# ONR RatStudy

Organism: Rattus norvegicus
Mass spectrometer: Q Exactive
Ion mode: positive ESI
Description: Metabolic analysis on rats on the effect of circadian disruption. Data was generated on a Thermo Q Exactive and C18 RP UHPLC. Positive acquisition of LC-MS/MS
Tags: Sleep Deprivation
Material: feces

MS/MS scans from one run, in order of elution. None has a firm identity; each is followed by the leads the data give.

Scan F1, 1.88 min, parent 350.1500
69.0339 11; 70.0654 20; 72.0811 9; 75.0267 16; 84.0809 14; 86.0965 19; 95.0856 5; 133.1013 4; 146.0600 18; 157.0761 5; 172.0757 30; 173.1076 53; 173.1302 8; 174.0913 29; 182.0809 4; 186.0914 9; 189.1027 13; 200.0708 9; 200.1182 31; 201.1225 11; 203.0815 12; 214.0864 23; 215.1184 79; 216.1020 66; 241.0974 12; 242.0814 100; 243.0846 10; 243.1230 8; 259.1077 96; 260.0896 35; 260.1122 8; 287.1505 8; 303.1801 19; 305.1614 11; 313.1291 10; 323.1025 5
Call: Candidate ion formulas, none certain: C20H20N3O3+ (87% of fragment height). Top candidate: [M+H]+ of C20H19N3O3. Under C20H20N3O3+: fragments: 259.1077 C14H15N2O3+, 242.0814 C14H12NO3+, 241.0974 C14H13N2O2+, 216.1020 C13H14NO2+, 215.1184 C13H15N2O+, 214.0864 C13H12NO2+, 203.0815 C11H11N2O2+, 200.1182 C12H14N3+, 200.0708 C12H10NO2+, 189.1027 C11H13N2O+, 186.0914 C12H12NO+, 182.0809 C9H12NO3+, 174.0913 C11H12NO+, 173.1076 C11H13N2+, 172.0757 C11H10NO+, 157.0761 C10H9N2+, 146.0600 C9H8NO+, 133.1013 C10H13+, 95.0856 C7H11+, 86.0965 C5H12N+, 84.0809 C5H10N+, 72.0811 C4H10N+, 70.0654 C4H8N+, 69.0339 C4H5O+.

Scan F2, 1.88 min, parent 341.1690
55.0548 5 = C4H7+; 70.0654 7 = C4H8N+; 72.0811 9 = C4H10N+; 82.0651 1 = C5H8N+; 84.0809 7 = C5H10N+; 86.0966 9 = C5H12N+; 101.0599 5 = C5H9O2+; 110.0714 3; 111.0554 1 = C5H7N2O+; 114.0548 3 = C5H8NO2+; 121.1011 3; 122.0711 6; 123.0795 4 = C8H11O+; 132.1017 3 = C6H14NO2+; 136.0756 3 = C8H10NO+; 140.0683 3; 147.1143 1; 151.0866 4 = C8H11N2O+; 161.1323 1 = C12H17+; 164.0704 8 = C9H10NO2+; 167.0815 23 = C8H11N2O2+; 168.0848 3; 180.0654 5 = C9H10NO3+; 182.0812 7 = C9H12NO3+; 187.0867 2 = C11H11N2O+; 189.1276 3 = C13H17O+; 198.0760 5 = C9H12NO4+; 205.0973 13 = C11H13N2O2+; 206.1002 3; 207.1378 6 = C13H19O2+; 223.1073 3 = C11H15N2O3+; 225.1483 2 = C13H21O3+; 241.1176 8 = C11H17N2O4+; 293.1600 4; 323.1584 5 = C16H23N2O5+ loss of H2O; 341.1694 100 = C16H25N2O6+ precursor
Call: Best ion formula, uncertain: C16H25N2O6+. A better scan would help confirm this.

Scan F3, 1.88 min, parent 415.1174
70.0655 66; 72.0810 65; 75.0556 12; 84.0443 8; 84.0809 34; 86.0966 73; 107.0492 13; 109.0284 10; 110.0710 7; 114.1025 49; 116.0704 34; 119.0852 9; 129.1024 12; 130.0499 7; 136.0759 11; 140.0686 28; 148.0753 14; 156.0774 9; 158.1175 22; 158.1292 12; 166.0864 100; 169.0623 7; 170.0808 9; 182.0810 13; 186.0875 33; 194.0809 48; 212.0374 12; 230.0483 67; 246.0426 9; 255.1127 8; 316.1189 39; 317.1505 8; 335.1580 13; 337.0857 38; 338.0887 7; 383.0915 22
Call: Neutral losses: CH4O to 383.0915, C8H13NO5 to 212.0374. Fragments with one fitting formula: 136.0759 C8H10NO+, 130.0499 C5H8NO3+, 129.1024 C6H13N2O+, 119.0852 C9H11+, 116.0704 C5H10NO2+, 114.1025 C5H12N3+, 110.0710 C5H8N3+, 107.0492 C7H7O+, 86.0966 C5H12N+, 84.0809 C5H10N+, 84.0443 C4H6NO+, 75.0556 C2H7N2O+, 72.0810 C4H10N+, 70.0655 C4H8N+. Commonly read as 86.0966 (leucine or isoleucine immonium), 84.0809 (lysine or pipecolate immonium), 70.0655 (proline immonium), though other structures fit.

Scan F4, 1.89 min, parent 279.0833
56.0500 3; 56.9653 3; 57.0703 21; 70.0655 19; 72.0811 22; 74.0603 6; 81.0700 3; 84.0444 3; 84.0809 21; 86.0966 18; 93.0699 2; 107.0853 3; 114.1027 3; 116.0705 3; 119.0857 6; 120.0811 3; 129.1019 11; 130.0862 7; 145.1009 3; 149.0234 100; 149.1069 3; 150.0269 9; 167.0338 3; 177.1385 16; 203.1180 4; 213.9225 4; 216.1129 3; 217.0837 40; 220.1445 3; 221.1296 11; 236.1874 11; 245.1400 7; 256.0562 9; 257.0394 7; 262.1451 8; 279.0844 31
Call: Candidate ion formulas, none certain: C10H19N2O3S2+ (65% of fragment height). Fragments with one fitting formula: 119.0857 C9H11+, 74.0603 C3H8NO+, 72.0811 C4H10N+, 70.0655 C4H8N+, 57.0703 C4H9+. Commonly read as 70.0655 (proline immonium), though other structures fit.

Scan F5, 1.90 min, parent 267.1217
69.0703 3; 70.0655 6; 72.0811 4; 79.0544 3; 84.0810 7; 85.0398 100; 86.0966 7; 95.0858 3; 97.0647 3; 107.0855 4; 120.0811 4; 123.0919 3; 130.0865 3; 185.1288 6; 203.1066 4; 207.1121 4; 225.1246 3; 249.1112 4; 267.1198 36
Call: Best ion formula, uncertain: C12H20NaO5+. This spectrum alone may not be enough to confirm it. Much of the strong signal is not assigned to this ion.

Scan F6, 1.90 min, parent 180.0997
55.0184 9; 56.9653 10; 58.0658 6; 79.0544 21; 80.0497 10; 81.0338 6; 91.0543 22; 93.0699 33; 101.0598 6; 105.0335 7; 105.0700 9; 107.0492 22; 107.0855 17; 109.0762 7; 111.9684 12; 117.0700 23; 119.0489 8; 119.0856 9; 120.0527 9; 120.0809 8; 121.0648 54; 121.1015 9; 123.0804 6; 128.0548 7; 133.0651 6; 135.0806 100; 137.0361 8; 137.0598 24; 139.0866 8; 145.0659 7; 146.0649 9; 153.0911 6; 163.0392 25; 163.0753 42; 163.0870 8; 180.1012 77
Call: Fragments with one fitting formula: 139.0866 C7H11N2O+, 109.0762 C6H9N2+, 101.0598 C5H9O2+, 58.0658 C3H8N+, 55.0184 C3H3O+.

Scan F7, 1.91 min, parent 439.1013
70.0655 23 = C4H8N+; 71.0495 3 = C4H7O+; 72.0808 9 = C4H10N+; 74.0604 4 = C3H8NO+; 81.0337 14 = C5H5O+; 84.0811 13 = C5H10N+; 86.0966 7 = C5H12N+; 98.9844 6 = H4O4P+; 99.0443 17 = C5H7O2+; 110.0708 3 = C5H8N3+; 115.0870 3 = C5H11N2O+; 116.0705 12 = C5H10NO2+; 120.0799 3 = C8H10N+; 129.1028 3 = C6H13N2O+; 136.0762 4 = C8H10NO+; 147.0447 6 = C9H7O2+; 159.0916 4 = C10H11N2+; 167.0939 4; 172.0866 4 = C10H10N3+; 180.0996 3; 195.0873 12; 206.1167 4 = C12H16NO2+; 213.1240 16; 216.0771 4 = C11H10N3O2+; 243.0873 25; 283.1144 3; 295.9688 3; 323.1148 5 = C15H20N2O4P+; 341.1243 19 = C17H17N4O4+ loss of H3PO4; 359.1302 10; 396.0975 24 = C16H19N3O7P+ loss of HNCO; 397.0885 4 = C15H18N4O7P+ loss of C2H2O; 403.0815 4 = C17H16N4O6P+ loss of 2 H2O; 421.0900 19 = C17H18N4O7P+ loss of H2O; 422.0912 5; 439.0996 100 = C17H20N4O8P+ precursor
Call: Likely formula C17H19N4O8P ([M+H]+, ion C17H20N4O8P+). Class: Pteridines and derivatives.
Candidates, with the chance of each: Cc1cc2nc3c(O)nc(=O)nc-3n(CC(O)C(O)C3COP(=O)(O)O3)c2cc1C as [M+H]+ (17%); flavin mononucleotide, Cc1cc2nc3c(O)nc(=O)nc-3n(CC(O)C(O)C(O)COP(=O)(O)O)c2cc1C as [M+H-H2O]+ (4%); something else (79%)

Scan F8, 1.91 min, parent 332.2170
56.0501 2; 70.0656 4 = C4H8N+; 72.0811 14 = C4H10N+; 74.0603 6 = C3H8NO+; 81.0701 4; 84.0446 3; 84.0809 5 = C5H10N+; 86.0967 10 = C5H12N+; 101.0710 10 = C4H9N2O+; 107.0492 39 = C7H7O+; 108.0525 3; 112.1122 2; 121.0646 5 = C8H9O+; 123.0916 18 = C7H11N2+; 128.1072 3; 129.1023 10 = C6H13N2O+; 132.1019 5 = C6H14NO2+; 135.0805 3; 137.0598 4; 145.1012 2; 147.0804 3; 149.0596 6 = C9H9O2+; 156.1022 2; 157.0982 4; 158.1177 3; 163.0753 2; 167.0703 3; 173.1286 100 = C8H17N2O2+; 174.1320 10; 201.1236 25 = C9H17N2O3+; 202.1264 4; 332.2154 5 = C15H30N3O5+ precursor
Call: Likely formula C15H29N3O5 ([M+H]+, ion C15H30N3O5+).
Candidates for C15H29N3O5 [M+H]+, with the chance of each: Thr-Val-Leu, CC(C)CC(NC(=O)C(NC(=O)C(N)C(C)O)C(C)C)C(=O)O (21%); Thr-Val-Ile, CCC(C)C(NC(=O)C(NC(=O)C(N)C(C)O)C(C)C)C(=O)O (9%); something else (70%)

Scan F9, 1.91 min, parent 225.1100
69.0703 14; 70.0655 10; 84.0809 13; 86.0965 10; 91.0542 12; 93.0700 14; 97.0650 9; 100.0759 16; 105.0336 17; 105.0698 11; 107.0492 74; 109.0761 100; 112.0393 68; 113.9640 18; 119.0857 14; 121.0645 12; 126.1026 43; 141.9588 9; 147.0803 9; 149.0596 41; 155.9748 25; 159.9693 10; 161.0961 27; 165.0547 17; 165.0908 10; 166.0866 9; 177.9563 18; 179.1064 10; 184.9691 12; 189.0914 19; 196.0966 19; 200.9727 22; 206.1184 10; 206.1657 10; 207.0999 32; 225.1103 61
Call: Neutral losses: H2O to 207.0999. Fragments with one fitting formula: 109.0761 C6H9N2+, 100.0759 C5H10NO+, 97.0650 C6H9O+, 86.0965 C5H12N+, 84.0809 C5H10N+, 70.0655 C4H8N+, 69.0703 C5H9+.

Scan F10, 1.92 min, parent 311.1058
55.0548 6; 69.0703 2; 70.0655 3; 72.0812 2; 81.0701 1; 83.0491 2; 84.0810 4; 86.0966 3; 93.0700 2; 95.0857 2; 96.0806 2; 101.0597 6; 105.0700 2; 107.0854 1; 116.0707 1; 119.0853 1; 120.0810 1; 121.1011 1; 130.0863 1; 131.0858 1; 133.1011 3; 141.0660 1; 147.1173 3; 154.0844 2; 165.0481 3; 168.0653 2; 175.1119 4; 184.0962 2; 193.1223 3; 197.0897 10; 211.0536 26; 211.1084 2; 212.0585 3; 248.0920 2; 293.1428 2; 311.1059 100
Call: Neutral losses: C6H10O4 to 165.0481. Fragments with one fitting formula: 147.1173 C11H15+, 133.1011 C10H13+, 119.0853 C9H11+, 107.0854 C8H11+, 105.0700 C8H9+, 96.0806 C6H10N+, 95.0857 C7H11+, 93.0700 C7H9+, 86.0966 C5H12N+, 84.0810 C5H10N+, 81.0701 C6H9+, 72.0812 C4H10N+, 70.0655 C4H8N+, 69.0703 C5H9+, 55.0548 C4H7+.

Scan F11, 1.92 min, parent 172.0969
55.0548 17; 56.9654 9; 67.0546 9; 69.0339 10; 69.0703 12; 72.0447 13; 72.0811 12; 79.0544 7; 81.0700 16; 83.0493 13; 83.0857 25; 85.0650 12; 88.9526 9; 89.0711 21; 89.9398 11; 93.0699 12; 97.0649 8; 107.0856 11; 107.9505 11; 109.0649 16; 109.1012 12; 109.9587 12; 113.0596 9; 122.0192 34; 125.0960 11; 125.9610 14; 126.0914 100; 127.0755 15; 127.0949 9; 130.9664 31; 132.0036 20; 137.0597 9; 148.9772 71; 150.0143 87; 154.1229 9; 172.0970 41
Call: Likely formula C8H13NO3 ([M+H]+, ion C8H14NO3+).

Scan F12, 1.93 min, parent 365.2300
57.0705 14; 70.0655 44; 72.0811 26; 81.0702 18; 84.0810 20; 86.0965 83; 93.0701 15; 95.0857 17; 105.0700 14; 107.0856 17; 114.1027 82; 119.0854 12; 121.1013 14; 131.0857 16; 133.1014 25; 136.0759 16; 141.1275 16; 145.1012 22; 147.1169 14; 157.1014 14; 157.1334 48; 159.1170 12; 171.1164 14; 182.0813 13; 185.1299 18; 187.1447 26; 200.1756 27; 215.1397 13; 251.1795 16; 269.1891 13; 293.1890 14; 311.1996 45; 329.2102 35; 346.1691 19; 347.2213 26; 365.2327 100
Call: Neutral losses: 2 H2O to 329.2102, 3 H2O to 311.1996. Fragments with one fitting formula: 171.1164 C13H15+, 159.1170 C12H15+, 157.1014 C12H13+, 147.1169 C11H15+, 145.1012 C11H13+, 141.1275 C9H17O+, 136.0759 C8H10NO+, 133.1014 C10H13+, 131.0857 C10H11+, 119.0854 C9H11+, 107.0856 C8H11+, 105.0700 C8H9+, 95.0857 C7H11+, 93.0701 C7H9+, 86.0965 C5H12N+, 84.0810 C5H10N+, 81.0702 C6H9+, 72.0811 C4H10N+, 70.0655 C4H8N+, 57.0705 C4H9+. Commonly read as 136.0759 (tyrosine immonium), 86.0965 (leucine or isoleucine immonium), 84.0810 (lysine or pipecolate immonium), though other structures fit.

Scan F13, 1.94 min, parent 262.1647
70.0654 19 = C4H8N+; 72.0812 9 = C4H10N+; 79.0545 6 = C6H7+; 81.0701 7 = C6H9+; 84.0809 13 = C5H10N+; 86.0966 7 = C5H12N+; 93.0699 7 = C7H9+; 95.0855 5 = C7H11+; 97.0648 5 = C6H9O+; 105.0699 8 = C8H9+; 107.0491 16 = C7H7O+; 107.0855 6 = C8H11+; 116.0707 100 = C5H10NO2+; 119.0856 7 = C9H11+; 120.0808 90 = C8H10N+; 130.0651 9 = C9H8N+; 131.0858 6 = C10H11+; 133.0647 6 = C9H9O+; 135.0808 8 = C9H11O+; 145.1011 14 = C11H13+; 149.0960 10 = C10H13O+; 150.0787 12; 155.0855 5; 157.0759 9; 173.0960 18 = C12H13O+ loss of H11NO4; 182.1544 7 = C11H20NO+ loss of CH4O4; 184.1333 46 = C10H18NO2+ loss of C2H6O3; 185.1178 8 = C10H17O3+ loss of C2H7NO2; 185.1366 6; 191.1066 58 = C12H15O2+ loss of H9NO3; 199.1148 20; 203.1020 6; 209.1172 38 = C12H17O3+ loss of 2 H2O + NH3; 226.1435 12 = C12H20NO3+ loss of 2 H2O; 227.1271 11 = C12H19O4+ loss of H2O + NH3; 262.1673 23 = C12H24NO5+ precursor
Call: Likely formula C12H23NO5 ([M+H]+, ion C12H24NO5+).

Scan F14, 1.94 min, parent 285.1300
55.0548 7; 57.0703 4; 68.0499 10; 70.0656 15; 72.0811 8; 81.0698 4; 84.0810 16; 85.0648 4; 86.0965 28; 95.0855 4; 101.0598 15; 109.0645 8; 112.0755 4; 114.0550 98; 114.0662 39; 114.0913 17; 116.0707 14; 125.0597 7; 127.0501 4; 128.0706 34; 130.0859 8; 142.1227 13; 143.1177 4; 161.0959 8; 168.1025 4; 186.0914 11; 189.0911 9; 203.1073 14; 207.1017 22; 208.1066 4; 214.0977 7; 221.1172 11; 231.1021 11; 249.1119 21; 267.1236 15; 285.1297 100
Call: Fragments with one fitting formula: 116.0707 C5H10NO2+, 101.0598 C5H9O2+, 84.0810 C5H10N+, 72.0811 C4H10N+, 70.0656 C4H8N+, 68.0499 C4H6N+, 55.0548 C4H7+. Commonly read as 84.0810 (lysine or pipecolate immonium), 70.0656 (proline immonium), though other structures fit.

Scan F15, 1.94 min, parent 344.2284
72.0811 4; 87.0442 3; 89.0598 100 = C4H9O2+; 90.0631 5; 133.0859 63 = C6H13O3+; 134.0894 4; 177.1122 15 = C8H17O4+; 221.1384 2; 239.1487 2; 283.1748 3; 327.2011 32 = C14H31O8+ loss of NH3; 328.2049 5
Call: Tentatively heptaethylene glycol, OCCOCCOCCOCCOCCOCCOCCO (C14H30O8, [M+NH4]+). Class: Organooxygen compounds.
Candidates for C14H30O8 [M+NH4]+, with the chance of each: heptaethylene glycol, OCCOCCOCCOCCOCCOCCOCCO (70%); something else (30%)

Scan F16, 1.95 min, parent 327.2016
70.0655 9; 72.0811 7; 84.0810 4; 86.0966 6; 87.0443 3; 89.0598 100 = C4H9O2+ (*CCOCCO); 90.0632 4; 98.9842 3; 99.0442 12 = C5H7O2+; 101.0598 3; 107.0704 2; 116.0707 8; 120.0808 6; 133.0860 53 = C6H13O3+ (*CCOCCOCCO); 134.0892 3; 136.0756 2; 164.1075 2; 177.1124 10 = C8H17O4+ (*CCOCCOCCOCCO); 185.1650 3; 191.1186 2; 192.1016 3; 210.1126 13; 215.1399 2; 281.1504 2; 309.1807 2
Call: C14H30O8, seen as [M+H]+; assigned to heptaethylene glycol, OCCOCCOCCOCCOCCOCCOCCO. Class: Organooxygen compounds. A better scan would help confirm this.
Candidates for C14H30O8 [M+H]+, with the chance of each: heptaethylene glycol, OCCOCCOCCOCCOCCOCCOCCO (92%); something else (8%)
